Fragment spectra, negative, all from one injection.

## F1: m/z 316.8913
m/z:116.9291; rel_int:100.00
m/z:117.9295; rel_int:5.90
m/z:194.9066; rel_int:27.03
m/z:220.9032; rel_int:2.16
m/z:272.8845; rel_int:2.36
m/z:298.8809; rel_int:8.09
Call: Reads as inorganic or metal-containing ion. Retention time: 320 s. Energy setting: 30.

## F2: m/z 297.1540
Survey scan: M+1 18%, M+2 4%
m/z:144.0899; rel_int:1.55
m/z:183.0130; rel_int:2.97; id:C8H7O3S- (loss of C8H18)
m/z:297.1544; rel_int:100.00; id:precursor
Call: Likely formula C16H26O3S ([M-H]-, ion C16H25O3S-). This scan alone may not settle the call. Retention time: 320 s. Energy setting: 30.

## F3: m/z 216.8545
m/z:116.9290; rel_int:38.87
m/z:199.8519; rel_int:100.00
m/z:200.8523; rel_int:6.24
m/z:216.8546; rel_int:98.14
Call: Reads as inorganic or metal-containing ion. Retention time: 321 s. Energy setting: 30.

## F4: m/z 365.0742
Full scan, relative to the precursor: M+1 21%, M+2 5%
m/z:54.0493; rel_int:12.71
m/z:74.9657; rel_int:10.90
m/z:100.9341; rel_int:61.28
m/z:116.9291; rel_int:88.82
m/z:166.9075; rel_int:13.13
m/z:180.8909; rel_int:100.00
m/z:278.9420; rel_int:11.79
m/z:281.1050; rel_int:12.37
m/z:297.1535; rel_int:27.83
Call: Reads as inorganic or metal-containing ion. Retention time: 321 s. Energy setting: 30.

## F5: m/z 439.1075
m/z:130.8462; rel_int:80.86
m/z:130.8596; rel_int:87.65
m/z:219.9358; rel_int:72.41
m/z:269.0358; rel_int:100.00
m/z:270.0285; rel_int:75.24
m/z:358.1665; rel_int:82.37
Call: Ion formula probably C23H20ClN2O5-. Much of the strong signal is not assigned to this ion. Retention time: 321 s. Energy setting: 30.

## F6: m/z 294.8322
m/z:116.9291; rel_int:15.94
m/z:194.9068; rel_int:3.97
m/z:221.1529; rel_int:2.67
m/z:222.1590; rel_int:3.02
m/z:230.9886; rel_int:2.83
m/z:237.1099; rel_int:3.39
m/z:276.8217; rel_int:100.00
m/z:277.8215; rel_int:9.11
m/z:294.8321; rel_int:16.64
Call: Reads as inorganic or metal-containing ion. Retention time: 321 s. Energy setting: 30.

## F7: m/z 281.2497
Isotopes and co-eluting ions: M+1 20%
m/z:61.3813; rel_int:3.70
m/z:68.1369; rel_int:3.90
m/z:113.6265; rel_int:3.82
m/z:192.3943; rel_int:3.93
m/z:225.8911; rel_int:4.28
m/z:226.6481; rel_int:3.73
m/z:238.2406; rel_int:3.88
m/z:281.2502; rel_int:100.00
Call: The ion is C18H33O2-. This scan alone may not settle the call. Retention time: 321 s. Energy setting: 30.

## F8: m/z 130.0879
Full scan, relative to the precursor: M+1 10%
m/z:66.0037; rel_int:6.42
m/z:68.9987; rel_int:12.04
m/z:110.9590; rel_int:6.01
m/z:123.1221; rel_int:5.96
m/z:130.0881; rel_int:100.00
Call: Likely formula C6H13NO2 ([M-H]-, ion C6H12NO2-). Retention time: 322 s. Energy setting: 30.

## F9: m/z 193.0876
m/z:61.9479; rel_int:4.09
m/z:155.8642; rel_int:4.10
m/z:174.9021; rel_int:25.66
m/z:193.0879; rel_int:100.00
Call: Ion formula probably C11H13O3-. The spectrum may be mixed. Retention time: 323 s. Energy setting: 30.

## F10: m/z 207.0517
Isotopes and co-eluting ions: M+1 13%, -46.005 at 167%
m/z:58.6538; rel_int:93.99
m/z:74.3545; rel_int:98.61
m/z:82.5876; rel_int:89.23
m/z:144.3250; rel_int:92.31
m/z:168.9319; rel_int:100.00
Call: The ion is C7H11O7-. This scan alone may not settle the call. Retention time: 323 s. Energy setting: 30.

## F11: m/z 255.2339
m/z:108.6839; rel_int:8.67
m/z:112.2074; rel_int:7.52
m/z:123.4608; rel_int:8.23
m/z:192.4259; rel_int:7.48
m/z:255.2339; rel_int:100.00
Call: Ion formula probably C16H31O2-. This scan alone may not settle the call. The spectrum may be mixed. Retention time: 324 s. Energy setting: 30.

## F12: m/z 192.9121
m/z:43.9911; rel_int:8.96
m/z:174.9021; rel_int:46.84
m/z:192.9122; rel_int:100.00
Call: Reads as inorganic or metal-containing ion. This scan alone may not settle the call. The spectrum may be mixed. Retention time: 324 s. Energy setting: 30.

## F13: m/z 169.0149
m/z:55.9204; rel_int:11.07
m/z:125.0248; rel_int:100.00; id:C6H5O3- (loss of CO2)
m/z:132.8698; rel_int:20.32
m/z:134.8659; rel_int:53.12
m/z:169.0148; rel_int:58.11; id:precursor
Call: Tentatively Gallic acid, O=C(O)c1cc(O)c(O)c(O)c1 (C7H6O5, [M-H]-). Retention time: 324 s. Energy setting: 30.
Candidates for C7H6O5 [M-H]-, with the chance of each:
Gallic acid, O=C(O)c1cc(O)c(O)c(O)c1 52%
Phloroglucinol carboxylic acid, O=C(O)c1c(O)cc(O)cc1O 8%
none of these 40%

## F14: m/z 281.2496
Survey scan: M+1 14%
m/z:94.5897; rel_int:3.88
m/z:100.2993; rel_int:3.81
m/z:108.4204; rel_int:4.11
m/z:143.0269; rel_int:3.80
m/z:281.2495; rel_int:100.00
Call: The ion is C18H33O2-. This scan alone may not settle the call. Retention time: 326 s. Energy setting: 30.

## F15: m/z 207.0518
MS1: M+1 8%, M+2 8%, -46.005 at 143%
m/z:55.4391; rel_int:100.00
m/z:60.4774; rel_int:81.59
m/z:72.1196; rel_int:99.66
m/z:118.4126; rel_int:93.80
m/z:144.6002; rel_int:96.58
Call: The ion is C7H11O7-. This scan alone may not settle the call. Much of the strong signal is not assigned to this ion. Retention time: 328 s. Energy setting: 30.

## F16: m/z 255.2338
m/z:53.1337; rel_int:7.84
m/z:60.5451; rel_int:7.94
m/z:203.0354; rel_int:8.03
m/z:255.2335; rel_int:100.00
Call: Ion formula probably C16H31O2-. This scan alone may not settle the call. The spectrum may be mixed. Retention time: 328 s. Energy setting: 30.

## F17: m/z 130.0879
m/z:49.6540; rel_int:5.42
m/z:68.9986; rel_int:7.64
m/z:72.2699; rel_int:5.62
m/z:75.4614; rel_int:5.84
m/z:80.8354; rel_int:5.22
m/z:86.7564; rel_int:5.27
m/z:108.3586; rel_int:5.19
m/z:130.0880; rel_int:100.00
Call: The ion is C6H12NO2-. This scan alone may not settle the call. Retention time: 329 s. Energy setting: 30.

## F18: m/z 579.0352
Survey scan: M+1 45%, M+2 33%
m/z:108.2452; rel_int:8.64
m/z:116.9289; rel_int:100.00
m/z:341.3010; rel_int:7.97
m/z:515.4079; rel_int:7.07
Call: Reads as inorganic or metal-containing ion. This scan alone may not settle the call. Retention time: 330 s. Energy setting: 30.

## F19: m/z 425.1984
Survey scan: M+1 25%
m/z:52.0680; rel_int:7.40
m/z:110.8936; rel_int:7.67
m/z:193.8668; rel_int:7.53
m/z:212.1123; rel_int:8.11
m/z:284.1426; rel_int:9.66
m/z:297.1161; rel_int:7.71
m/z:311.1709; rel_int:21.29
m/z:312.1379; rel_int:45.34; id:C19H20O4-•
m/z:381.2085; rel_int:100.00; id:C24H29O4- (loss of CO2)
m/z:382.2123; rel_int:8.51
m/z:425.2001; rel_int:71.04; id:precursor
Call: The ion is C25H29O6-. This scan alone may not settle the call. Retention time: 331 s. Energy setting: 30.

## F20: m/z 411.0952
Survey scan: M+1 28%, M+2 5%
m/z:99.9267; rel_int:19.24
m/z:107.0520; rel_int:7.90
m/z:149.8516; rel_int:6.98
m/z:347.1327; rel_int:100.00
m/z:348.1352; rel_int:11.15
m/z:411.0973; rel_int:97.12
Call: Formula candidates: C20H16FN4O3S-, score 0.78. Top candidate: [M-H]- of C20H17FN4O3S. Under C20H16FN4O3S-: fragment formulas: 347.1327 C20H16FN4O-, 107.0520 C4H8FO2-. Retention time: 331 s. Energy setting: 30.

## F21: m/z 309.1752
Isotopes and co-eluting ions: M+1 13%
m/z:96.9603; rel_int:5.37; id:HO4S-
m/z:240.9523; rel_int:0.83
m/z:309.1754; rel_int:100.00; id:precursor
Call: [M-H]- of C14H30O5S; probably C12-ae1s (tentative), CCCCCCCCCCCCOCCOS(=O)(=O)O or a near isomer. Likely class: Organic sulfuric acids and derivatives. This scan alone may not settle the call. Retention time: 333 s. Energy setting: 30.
Candidates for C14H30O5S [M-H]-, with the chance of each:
C12-ae1s (tentative), CCCCCCCCCCCCOCCOS(=O)(=O)O 76%
none of these 24%

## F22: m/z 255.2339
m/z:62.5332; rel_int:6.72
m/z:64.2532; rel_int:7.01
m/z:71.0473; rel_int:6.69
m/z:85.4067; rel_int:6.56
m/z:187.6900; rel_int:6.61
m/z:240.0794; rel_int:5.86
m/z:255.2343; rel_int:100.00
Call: Ion formula probably C16H31O2-. This scan alone may not settle the call. The spectrum may be mixed. Retention time: 333 s. Energy setting: 30.

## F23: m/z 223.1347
m/z:166.0644; rel_int:47.78; id:C9H10O3-•
m/z:195.1405; rel_int:78.30; id:C12H19O2- (loss of CO)
m/z:223.1352; rel_int:100.00; id:precursor
Call: The ion is C13H19O3-. This scan alone may not settle the call. The spectrum may be mixed. Retention time: 334 s. Energy setting: 30.

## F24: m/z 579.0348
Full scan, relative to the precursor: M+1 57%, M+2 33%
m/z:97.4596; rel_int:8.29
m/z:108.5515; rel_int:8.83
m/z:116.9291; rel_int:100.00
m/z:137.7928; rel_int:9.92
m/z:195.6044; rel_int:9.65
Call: Reads as inorganic or metal-containing ion. This scan alone may not settle the call. Retention time: 335 s. Energy setting: 30.

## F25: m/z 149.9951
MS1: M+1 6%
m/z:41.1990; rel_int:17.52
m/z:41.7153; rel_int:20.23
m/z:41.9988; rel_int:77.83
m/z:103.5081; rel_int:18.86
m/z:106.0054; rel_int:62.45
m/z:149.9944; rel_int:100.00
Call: Likely formula C5HN3O3 ([M-H]-, ion C5N3O3-). Retention time: 337 s. Energy setting: 30.

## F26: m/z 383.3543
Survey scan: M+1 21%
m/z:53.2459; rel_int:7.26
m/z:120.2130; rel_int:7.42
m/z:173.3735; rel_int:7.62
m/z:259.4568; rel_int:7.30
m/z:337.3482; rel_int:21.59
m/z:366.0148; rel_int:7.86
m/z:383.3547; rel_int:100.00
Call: The ion is C24H47O3-. This scan alone may not settle the call. Retention time: 340 s. Energy setting: 30.

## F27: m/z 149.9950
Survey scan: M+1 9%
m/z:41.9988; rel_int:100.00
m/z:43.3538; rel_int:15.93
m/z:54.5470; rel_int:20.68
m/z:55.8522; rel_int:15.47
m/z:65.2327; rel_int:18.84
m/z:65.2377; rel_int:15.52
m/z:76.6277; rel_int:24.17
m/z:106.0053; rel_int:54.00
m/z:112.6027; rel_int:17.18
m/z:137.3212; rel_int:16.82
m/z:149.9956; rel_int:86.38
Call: Likely formula C5HN3O3 ([M-H]-, ion C5N3O3-). Retention time: 342 s. Energy setting: 30.

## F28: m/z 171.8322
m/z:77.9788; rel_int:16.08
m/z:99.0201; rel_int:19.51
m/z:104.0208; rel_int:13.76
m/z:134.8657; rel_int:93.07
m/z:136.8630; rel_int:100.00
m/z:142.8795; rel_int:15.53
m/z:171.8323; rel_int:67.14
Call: Reads as inorganic or metal-containing ion. This scan alone may not settle the call. Retention time: 342 s. Energy setting: 30.

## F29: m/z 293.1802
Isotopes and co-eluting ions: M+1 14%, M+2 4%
m/z:96.9605; rel_int:23.06; id:HO4S- (loss of C14H28)
m/z:98.9565; rel_int:0.71
m/z:116.9290; rel_int:0.75
m/z:221.1551; rel_int:1.34; id:C14H21O2- (loss of H8O2S)
m/z:222.1600; rel_int:1.17
m/z:227.8824; rel_int:0.58
m/z:236.1070; rel_int:1.52
m/z:240.0317; rel_int:0.70
m/z:276.8225; rel_int:5.08
m/z:293.1804; rel_int:100.00; id:precursor
Call: Tentatively Myristyl sulfate, CCCCCCCCCCCCCCOS(=O)(=O)O or a related isomer (C14H30O4S, [M-H]-). Likely class: Organic sulfuric acids and derivatives. This scan alone may not settle the call. Retention time: 344 s. Energy setting: 30.
Candidates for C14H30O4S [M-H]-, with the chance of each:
Myristyl sulfate, CCCCCCCCCCCCCCOS(=O)(=O)O 63%
none of these 37%

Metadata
Instrument: Thermo Orbitrap Exploris 120
Method: negative ion mode
Strain: isolate A40
Material: sterilized milk culture
Group: psychrophile
Treatment: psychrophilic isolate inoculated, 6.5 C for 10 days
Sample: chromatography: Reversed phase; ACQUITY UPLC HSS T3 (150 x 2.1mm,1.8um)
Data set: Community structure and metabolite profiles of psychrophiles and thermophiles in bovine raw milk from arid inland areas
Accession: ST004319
